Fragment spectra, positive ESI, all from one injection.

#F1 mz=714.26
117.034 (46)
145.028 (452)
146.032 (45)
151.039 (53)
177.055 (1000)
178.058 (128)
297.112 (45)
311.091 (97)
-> Best ion formula, uncertain: C40H41O12+. The selected precursor is its M+1 isotope peak. Observed at 309 s.

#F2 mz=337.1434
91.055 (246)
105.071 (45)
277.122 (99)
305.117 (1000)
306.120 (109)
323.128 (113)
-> Small ions: 91.055 C7H7+. Observed at 309 s.

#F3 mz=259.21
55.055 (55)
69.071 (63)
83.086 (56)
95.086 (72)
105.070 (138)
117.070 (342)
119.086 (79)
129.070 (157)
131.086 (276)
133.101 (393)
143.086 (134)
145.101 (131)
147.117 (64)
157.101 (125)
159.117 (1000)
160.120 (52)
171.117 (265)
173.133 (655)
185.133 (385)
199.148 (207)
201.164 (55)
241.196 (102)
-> Small ions: 83.086 C6H11+, 69.071 C5H9+. Observed at 314 s.

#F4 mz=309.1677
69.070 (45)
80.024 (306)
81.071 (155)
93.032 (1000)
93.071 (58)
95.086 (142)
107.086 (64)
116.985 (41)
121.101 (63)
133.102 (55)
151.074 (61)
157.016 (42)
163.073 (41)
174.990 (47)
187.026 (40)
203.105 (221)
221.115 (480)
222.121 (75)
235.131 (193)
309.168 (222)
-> Small ions: 133.102 C10H13+, 107.086 C8H11+, 95.086 C7H11+. Observed at 332 s.

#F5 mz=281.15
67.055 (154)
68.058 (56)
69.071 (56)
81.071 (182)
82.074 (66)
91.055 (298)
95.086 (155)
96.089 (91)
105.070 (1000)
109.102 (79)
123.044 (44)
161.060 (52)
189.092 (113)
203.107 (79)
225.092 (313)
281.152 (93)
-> Small ions: 109.102 C8H13+, 105.070 C8H9+, 95.086 C7H11+, 91.055 C7H7+. Observed at 335 s.

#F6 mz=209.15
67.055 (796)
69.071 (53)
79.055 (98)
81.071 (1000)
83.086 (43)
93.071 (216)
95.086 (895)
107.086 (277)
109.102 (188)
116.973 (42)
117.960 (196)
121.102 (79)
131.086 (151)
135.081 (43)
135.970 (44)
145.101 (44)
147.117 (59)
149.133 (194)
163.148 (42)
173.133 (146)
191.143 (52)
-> Not annotated. Observed at 341 s.

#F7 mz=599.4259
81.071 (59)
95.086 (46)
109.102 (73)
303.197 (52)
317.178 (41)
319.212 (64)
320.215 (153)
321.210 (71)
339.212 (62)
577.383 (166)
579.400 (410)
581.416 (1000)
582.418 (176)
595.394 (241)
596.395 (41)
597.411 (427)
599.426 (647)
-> Small ions: 109.102 C8H13+. Observed at 342 s.

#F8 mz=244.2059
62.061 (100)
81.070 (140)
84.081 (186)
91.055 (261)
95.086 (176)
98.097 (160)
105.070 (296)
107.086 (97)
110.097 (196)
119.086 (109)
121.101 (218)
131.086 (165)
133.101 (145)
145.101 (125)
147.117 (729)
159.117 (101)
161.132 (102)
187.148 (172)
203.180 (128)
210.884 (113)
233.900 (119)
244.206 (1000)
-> Small ions: 159.117 C12H15+, 147.117 C11H15+, 145.101 C11H13+, 133.101 C10H13+, 131.086 C10H11+, 119.086 C9H11+, 110.097 C7H12N+, 107.086 C8H11+, 105.070 C8H9+, 98.097 C6H12N+, 95.086 C7H11+, 91.055 C7H7+, 84.081 C5H10N+, 81.070 C6H9+. Observed at 346 s.

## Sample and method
Organism or sample type: Euphorbiaceae
Acquired on: Q-Exactive Plus
Preparation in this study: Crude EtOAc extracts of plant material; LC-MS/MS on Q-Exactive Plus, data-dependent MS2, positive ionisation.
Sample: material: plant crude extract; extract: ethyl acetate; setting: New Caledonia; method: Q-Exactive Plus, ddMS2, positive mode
Project: New Caledonian Euphorbiaceae part2
